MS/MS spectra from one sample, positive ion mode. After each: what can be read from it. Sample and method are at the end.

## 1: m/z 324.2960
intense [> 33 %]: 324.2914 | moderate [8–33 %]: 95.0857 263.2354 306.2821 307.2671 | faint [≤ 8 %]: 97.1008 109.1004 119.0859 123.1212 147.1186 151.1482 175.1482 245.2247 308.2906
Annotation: Mass differences fit NH3 to 307.2671. Small ions: 97.1008 C7H13+. No confident formula. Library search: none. Elutes at 305 s.

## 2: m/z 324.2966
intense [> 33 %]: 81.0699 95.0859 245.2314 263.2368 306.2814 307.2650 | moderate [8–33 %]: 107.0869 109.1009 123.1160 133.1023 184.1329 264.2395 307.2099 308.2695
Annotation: Small ions: 107.0869 C8H11+, 95.0859 C7H11+. No confident formula. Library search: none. Elutes at 315 s.

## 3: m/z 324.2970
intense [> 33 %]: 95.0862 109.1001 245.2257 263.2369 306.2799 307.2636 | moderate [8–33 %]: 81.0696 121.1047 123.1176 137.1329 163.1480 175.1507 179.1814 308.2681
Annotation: Small ions: 123.1176 C9H15+, 95.0862 C7H11+. No confident formula. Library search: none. Elutes at 313 s.

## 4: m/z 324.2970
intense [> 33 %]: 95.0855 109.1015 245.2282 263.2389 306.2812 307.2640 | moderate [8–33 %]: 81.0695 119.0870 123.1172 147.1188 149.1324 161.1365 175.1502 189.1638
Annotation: Small ions: 123.1172 C9H15+, 109.1015 C8H13+. No confident formula. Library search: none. Elutes at 312 s.

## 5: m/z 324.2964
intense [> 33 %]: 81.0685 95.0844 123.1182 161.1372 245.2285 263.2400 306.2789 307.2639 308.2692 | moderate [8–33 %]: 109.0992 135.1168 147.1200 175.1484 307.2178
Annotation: Small ions: 123.1182 C9H15+. No confident formula. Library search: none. Elutes at 308 s.

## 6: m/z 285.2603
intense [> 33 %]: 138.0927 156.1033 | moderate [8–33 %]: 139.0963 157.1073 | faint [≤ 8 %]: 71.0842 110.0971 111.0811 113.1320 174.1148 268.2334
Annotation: No confident formula. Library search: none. Elutes at 350 s.

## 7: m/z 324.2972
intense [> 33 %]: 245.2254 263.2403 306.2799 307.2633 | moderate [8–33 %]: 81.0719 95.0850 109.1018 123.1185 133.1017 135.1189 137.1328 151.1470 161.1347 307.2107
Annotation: Small ions: 109.1018 C8H13+. No confident formula. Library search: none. Elutes at 306 s.

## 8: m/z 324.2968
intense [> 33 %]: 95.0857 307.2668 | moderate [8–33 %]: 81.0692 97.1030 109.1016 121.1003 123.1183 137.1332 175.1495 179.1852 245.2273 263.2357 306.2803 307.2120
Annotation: Small ions: 123.1183 C9H15+, 109.1016 C8H13+. No confident formula. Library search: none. Elutes at 307 s.

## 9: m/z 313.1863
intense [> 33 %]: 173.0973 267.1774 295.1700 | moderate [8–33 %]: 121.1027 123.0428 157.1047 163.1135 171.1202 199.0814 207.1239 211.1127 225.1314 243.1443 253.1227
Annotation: Small ions: 121.1027 C9H13+. No confident formula. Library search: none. Elutes at 379 s.

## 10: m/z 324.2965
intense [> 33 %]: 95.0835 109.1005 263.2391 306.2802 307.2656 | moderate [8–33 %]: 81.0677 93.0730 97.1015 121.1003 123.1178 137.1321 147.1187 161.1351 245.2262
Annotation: Small ions: 123.1178 C9H15+, 97.1015 C7H13+. No confident formula. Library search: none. Elutes at 312 s.

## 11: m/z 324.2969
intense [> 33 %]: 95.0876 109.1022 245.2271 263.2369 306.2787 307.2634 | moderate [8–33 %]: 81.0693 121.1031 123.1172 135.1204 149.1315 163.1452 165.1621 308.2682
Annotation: Small ions: 123.1172 C9H15+, 109.1022 C8H13+. No confident formula. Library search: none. Elutes at 314 s.

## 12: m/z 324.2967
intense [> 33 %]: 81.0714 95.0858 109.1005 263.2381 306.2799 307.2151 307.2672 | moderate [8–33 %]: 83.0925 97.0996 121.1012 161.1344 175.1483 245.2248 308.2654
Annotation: Mass differences fit NH3 to 307.2672. Small ions: 97.0996 C7H13+, 81.0714 C6H9+. No confident formula. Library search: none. Elutes at 315 s.

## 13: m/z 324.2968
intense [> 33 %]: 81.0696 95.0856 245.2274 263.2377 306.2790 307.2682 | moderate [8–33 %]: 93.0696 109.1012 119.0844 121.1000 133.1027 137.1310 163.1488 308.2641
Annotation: Mass differences fit NH3 to 307.2682. No confident formula. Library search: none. Elutes at 309 s.

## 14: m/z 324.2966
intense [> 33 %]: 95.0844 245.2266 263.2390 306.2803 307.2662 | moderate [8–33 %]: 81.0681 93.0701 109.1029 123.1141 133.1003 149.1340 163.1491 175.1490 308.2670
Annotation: No confident formula. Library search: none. Elutes at 314 s.

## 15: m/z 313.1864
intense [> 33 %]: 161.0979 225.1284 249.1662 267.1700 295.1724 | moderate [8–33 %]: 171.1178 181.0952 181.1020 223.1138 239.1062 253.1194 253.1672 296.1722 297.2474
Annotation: Best ion formula, uncertain: C13H29O8+. Possibly formed in the source. Elutes at 369 s.

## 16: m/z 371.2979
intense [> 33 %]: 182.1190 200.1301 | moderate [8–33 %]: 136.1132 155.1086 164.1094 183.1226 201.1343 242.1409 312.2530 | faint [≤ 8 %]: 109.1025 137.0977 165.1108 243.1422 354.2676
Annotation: Small ions: 136.1132 C9H14N+. Candidate ion formulas, none certain: C19H39N4O3+ (score 0.31, explains 73%). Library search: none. Elutes at 365 s.

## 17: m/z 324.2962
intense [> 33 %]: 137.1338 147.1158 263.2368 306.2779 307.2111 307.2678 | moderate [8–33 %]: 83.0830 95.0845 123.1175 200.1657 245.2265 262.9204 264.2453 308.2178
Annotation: Mass differences fit NH3 to 307.2678. Small ions: 123.1175 C9H15+. No confident formula. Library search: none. Elutes at 317 s.

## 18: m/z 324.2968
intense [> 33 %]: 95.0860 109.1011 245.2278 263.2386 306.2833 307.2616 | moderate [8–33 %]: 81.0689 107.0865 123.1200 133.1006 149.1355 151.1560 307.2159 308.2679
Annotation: Mass differences fit H2O to 306.2833. Small ions: 107.0865 C8H11+, 95.0860 C7H11+. No confident formula. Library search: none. Elutes at 310 s.

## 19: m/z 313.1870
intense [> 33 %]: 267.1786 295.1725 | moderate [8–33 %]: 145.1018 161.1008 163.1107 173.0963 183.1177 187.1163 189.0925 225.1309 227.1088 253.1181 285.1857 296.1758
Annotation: Mass differences fit CH2O2 to 267.1786. No confident formula. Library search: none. Elutes at 381 s.

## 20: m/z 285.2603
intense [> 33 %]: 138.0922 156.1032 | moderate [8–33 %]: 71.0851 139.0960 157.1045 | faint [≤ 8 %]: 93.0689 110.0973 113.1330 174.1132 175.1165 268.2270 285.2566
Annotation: Small ions: 113.1330 C8H17+, 71.0851 C5H11+. No confident formula. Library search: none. Elutes at 352 s.

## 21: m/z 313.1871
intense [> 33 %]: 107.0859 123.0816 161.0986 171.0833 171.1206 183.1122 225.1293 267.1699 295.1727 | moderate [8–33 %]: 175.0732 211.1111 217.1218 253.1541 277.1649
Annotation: Mass differences fit 2 H2O to 277.1649. Small ions: 107.0859 C8H11+. No confident formula. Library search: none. Elutes at 381 s.

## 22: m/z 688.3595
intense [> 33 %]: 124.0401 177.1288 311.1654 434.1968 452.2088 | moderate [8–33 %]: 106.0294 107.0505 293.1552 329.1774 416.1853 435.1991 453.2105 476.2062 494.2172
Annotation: Candidate ion formulas, none certain: C44H50NO6+ (score 0.10, explains 94%). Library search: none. Elutes at 360 s.

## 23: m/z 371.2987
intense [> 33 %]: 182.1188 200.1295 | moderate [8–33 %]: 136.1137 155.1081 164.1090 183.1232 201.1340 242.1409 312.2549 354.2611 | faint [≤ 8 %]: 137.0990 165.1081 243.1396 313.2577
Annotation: Small ions: 155.1081 C9H15O2+, 136.1137 C9H14N+. No confident formula. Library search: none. Elutes at 360 s.

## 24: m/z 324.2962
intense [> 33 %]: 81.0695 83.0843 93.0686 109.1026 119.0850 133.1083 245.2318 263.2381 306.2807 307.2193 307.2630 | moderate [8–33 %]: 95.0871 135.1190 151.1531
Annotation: Small ions: 109.1026 C8H13+, 95.0871 C7H11+, 83.0843 C6H11+. No confident formula. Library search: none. Elutes at 316 s.

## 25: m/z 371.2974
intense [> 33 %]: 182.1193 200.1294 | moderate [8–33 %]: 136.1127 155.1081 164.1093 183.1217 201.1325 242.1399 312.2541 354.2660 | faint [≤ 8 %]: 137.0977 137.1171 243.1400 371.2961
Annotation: Small ions: 155.1081 C9H15O2+, 136.1127 C9H14N+. No confident formula. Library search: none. Elutes at 363 s.

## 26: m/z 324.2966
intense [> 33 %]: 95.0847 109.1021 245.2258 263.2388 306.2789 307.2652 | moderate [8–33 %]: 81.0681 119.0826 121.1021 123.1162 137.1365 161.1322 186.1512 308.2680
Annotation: Small ions: 121.1021 C9H13+, 109.1021 C8H13+. No confident formula. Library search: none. Elutes at 311 s.

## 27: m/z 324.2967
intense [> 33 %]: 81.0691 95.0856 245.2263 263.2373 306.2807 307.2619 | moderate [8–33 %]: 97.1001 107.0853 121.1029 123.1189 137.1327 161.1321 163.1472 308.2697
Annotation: Small ions: 97.1001 C7H13+. No confident formula. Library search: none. Elutes at 309 s.

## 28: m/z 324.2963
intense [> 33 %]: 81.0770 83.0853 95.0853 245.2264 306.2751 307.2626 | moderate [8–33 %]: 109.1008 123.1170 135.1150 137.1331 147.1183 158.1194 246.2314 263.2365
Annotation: Small ions: 83.0853 C6H11+. No confident formula. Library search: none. Elutes at 305 s.

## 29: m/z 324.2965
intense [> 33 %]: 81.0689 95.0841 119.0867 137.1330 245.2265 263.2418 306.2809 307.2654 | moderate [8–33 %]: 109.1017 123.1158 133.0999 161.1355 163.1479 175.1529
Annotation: Small ions: 109.1017 C8H13+. No confident formula. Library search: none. Elutes at 308 s.

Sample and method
Species: Euphorbia amygdaloides
Acquired on: Maxis II q-TOF
Study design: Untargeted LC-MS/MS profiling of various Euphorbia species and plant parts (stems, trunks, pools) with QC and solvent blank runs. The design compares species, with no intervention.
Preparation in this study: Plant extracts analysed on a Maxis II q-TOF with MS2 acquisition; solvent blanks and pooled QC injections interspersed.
Material: stem
Project: Various plant parts
